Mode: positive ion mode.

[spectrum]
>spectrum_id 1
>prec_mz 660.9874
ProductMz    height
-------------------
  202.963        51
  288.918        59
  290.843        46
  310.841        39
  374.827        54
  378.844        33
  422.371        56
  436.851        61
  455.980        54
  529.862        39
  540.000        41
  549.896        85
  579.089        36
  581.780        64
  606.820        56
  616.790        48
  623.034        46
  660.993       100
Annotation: Reads as inorganic or metal-containing ion. RT 40 s.

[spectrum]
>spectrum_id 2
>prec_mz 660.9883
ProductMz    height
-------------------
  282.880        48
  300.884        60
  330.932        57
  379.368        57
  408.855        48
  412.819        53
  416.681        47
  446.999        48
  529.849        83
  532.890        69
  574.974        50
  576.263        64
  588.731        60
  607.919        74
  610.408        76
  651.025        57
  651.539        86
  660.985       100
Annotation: Reads as inorganic or metal-containing ion. RT 67 s.

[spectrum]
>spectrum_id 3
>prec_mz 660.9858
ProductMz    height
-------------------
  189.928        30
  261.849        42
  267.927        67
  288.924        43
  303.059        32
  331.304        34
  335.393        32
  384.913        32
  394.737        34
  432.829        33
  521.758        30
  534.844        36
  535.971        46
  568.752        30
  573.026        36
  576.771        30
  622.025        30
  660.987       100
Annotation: Reads as inorganic or metal-containing ion. RT 61 s.

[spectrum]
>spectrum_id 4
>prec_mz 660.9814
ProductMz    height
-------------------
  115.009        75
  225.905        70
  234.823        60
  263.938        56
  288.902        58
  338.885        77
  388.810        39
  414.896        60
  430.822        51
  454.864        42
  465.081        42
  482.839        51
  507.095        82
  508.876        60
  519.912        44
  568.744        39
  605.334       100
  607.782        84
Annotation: Reads as inorganic or metal-containing ion. RT 45 s.

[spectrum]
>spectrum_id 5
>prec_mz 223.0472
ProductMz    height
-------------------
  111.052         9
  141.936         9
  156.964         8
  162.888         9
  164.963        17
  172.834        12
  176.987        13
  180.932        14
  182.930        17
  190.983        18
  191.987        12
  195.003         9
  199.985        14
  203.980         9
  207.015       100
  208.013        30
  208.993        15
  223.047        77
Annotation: Reads as inorganic or metal-containing ion. RT 254 s.

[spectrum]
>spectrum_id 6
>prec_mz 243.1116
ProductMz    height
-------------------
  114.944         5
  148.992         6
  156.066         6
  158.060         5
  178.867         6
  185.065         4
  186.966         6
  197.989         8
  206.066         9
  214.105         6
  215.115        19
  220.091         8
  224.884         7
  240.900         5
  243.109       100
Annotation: Precursor loses CO to 215.115. RT 43 s.

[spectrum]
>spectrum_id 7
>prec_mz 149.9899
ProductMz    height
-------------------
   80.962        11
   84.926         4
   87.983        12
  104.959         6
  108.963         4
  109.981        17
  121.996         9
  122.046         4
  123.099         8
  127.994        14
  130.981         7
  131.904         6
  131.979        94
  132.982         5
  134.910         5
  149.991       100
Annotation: Reads as inorganic or metal-containing ion. RT 66 s.

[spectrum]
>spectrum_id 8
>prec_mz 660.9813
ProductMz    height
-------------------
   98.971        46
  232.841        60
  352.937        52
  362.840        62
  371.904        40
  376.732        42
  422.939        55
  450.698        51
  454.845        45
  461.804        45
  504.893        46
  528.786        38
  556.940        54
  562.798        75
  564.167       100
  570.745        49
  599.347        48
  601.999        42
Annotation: Reads as inorganic or metal-containing ion. RT 62 s.

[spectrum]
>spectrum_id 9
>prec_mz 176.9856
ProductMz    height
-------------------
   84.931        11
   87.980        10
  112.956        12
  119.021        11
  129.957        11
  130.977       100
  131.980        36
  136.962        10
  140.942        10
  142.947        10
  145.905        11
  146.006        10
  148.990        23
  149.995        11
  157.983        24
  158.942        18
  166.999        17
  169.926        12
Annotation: Reads as inorganic or metal-containing ion. RT 89 s.

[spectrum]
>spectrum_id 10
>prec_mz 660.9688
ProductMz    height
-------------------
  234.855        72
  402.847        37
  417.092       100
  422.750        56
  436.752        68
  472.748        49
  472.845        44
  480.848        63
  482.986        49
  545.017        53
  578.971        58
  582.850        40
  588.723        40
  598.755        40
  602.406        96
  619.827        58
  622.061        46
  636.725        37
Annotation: Reads as inorganic or metal-containing ion. RT 60 s.

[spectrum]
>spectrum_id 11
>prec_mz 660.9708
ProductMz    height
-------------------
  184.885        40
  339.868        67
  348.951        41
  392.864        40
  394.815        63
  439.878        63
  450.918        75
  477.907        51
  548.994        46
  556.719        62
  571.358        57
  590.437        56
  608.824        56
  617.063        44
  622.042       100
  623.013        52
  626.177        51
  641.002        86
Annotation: Reads as inorganic or metal-containing ion. RT 120 s.

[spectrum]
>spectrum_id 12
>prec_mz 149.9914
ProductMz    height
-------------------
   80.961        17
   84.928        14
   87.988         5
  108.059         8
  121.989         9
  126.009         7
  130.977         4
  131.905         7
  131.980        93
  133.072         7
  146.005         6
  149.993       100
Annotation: Reads as inorganic or metal-containing ion. A better scan would help confirm this. RT 47 s.

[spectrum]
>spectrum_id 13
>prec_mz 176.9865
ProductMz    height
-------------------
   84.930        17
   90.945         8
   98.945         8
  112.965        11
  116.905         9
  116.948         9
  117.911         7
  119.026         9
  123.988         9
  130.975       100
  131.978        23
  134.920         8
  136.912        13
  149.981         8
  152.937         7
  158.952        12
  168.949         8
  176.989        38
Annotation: Reads as inorganic or metal-containing ion. RT 70 s.

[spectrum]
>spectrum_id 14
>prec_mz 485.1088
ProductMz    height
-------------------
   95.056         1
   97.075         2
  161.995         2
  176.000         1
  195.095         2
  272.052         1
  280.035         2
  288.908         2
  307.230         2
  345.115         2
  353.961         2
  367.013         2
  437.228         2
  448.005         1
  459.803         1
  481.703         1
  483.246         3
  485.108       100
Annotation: Best ion formula, uncertain: C22H22NaO11+. A better scan would help confirm this. RT 409 s.

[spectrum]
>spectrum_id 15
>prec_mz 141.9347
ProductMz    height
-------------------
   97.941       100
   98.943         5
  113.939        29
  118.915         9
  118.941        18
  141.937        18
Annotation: Reads as inorganic or metal-containing ion. A better scan would help confirm this. RT 80 s.

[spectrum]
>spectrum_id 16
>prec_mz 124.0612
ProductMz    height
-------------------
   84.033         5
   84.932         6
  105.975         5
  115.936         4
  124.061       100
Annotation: Best ion formula, uncertain: C3H10NO4+. RT 240 s.

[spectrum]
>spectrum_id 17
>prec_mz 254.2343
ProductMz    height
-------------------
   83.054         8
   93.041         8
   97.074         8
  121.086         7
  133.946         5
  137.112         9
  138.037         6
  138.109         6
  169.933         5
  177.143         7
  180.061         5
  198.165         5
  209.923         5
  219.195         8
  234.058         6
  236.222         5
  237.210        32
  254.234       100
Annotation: Precursor loses H2O to 236.222, H2O + NH3 to 219.195. RT 384 s.

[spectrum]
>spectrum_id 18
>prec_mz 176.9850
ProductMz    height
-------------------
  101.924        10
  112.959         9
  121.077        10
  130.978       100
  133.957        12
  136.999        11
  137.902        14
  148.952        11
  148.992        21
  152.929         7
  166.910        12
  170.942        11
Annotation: Reads as inorganic or metal-containing ion. RT 123 s.

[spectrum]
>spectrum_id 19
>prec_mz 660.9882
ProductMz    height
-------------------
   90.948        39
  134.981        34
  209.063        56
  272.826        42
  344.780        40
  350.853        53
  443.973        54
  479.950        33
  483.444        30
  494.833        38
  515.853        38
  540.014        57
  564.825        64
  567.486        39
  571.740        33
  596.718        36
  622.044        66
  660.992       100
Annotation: Reads as inorganic or metal-containing ion. RT 39 s.

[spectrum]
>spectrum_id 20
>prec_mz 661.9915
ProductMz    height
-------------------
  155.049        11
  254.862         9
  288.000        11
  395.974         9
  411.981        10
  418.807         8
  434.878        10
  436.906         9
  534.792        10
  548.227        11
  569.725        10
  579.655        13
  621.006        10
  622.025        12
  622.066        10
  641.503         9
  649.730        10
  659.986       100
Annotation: Reads as inorganic or metal-containing ion. RT 37 s.

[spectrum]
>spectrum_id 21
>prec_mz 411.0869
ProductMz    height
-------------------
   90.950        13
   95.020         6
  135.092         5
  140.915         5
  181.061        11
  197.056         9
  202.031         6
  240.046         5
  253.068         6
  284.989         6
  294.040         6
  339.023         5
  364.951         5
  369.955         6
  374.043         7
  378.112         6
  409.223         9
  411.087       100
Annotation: Fragments with one fitting formula: 135.092 C8H11N2+. RT 366 s.

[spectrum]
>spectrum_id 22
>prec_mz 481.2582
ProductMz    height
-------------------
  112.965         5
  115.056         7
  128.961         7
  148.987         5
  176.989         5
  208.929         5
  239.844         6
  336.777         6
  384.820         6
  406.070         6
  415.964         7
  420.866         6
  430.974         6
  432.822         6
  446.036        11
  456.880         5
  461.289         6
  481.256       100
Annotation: Best ion formula, uncertain: C27H38NaO6+. This ion alone may not settle the call. RT 152 s.

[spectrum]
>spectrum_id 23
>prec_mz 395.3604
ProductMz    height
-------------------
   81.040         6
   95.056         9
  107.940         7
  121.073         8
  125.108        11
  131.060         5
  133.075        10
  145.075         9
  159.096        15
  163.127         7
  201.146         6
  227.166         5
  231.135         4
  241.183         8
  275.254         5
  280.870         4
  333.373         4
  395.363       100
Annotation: Fragments with one fitting formula: 131.060 C8H7N2+, 125.108 C7H13N2+. RT 413 s.

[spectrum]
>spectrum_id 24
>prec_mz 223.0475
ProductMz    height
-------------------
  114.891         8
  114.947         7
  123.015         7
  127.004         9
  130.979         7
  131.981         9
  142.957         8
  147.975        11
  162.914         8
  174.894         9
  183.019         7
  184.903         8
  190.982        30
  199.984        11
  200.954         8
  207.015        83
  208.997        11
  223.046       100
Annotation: Reads as inorganic or metal-containing ion. RT 254 s.

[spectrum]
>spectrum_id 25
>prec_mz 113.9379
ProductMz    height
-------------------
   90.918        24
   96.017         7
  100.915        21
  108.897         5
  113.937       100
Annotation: Reads as inorganic or metal-containing ion. RT 96 s.

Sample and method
MS platform: maXis
Study design: Evaluation of a fecal sampling kit by LC-MS, comparing swab storage solutions of 95% versus 100% ethanol. Kit components (swabs, solutions) and solvents were run as blanks alongside human fecal swab samples.
Run type: blank
Title: 20200205 FecalKit LCMS Evaluation
MassIVE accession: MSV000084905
